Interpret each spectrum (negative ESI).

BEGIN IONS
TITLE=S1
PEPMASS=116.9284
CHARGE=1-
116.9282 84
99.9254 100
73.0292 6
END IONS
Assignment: Likely inorganic or metal-containing ion. (p = 0.65). Retention time: 840 s. Energy setting: 35.

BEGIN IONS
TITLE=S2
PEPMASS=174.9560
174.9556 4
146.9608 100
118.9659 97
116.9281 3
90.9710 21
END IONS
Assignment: Probably not a sample metabolite as such: calcium adduct ion, CaC3H3O6-. (p = 0.89). Retention time: 840 s. Energy setting: 35.

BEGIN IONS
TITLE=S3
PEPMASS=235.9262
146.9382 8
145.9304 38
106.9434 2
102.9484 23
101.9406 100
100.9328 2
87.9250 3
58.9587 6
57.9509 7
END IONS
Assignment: Likely inorganic or metal-containing ion. (p = 0.80). Retention time: 840 s. Energy setting: 35.

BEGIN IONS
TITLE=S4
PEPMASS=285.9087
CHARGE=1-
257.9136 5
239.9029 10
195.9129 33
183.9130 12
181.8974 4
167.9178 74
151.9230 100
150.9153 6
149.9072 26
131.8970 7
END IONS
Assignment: Likely inorganic or metal-containing ion. (p = 0.80). Retention time: 841 s. Energy setting: 35.

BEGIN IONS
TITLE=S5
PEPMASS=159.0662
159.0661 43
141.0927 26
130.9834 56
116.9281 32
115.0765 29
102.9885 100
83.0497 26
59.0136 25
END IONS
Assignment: Best ion formula, uncertain: C7H11O4-. This scan alone may not settle the call. Much of the strong signal is not assigned to this ion. Retention time: 841 s. Energy setting: 35.

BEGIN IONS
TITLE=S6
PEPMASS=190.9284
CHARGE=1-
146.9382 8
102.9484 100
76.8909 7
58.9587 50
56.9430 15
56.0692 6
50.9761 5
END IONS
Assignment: Likely inorganic or metal-containing ion. (p = 0.80). Retention time: 841 s. Energy setting: 35.

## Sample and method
Sample origin: Homo sapiens
Mass spectrometer: Thermo Fusion Tribrid Orbitrap
Preparation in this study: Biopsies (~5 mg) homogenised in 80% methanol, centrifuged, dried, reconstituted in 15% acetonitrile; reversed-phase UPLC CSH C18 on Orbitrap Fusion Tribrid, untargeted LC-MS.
Sample metadata: clinical group: non-IBD control; material: colon biopsy; treatment: none (non-IBD control); sample source: Biopsy; chromatography: Reversed phase; ACQUITY UPLC CSH C18 (100 x 1 mm, 1.7 um)
Data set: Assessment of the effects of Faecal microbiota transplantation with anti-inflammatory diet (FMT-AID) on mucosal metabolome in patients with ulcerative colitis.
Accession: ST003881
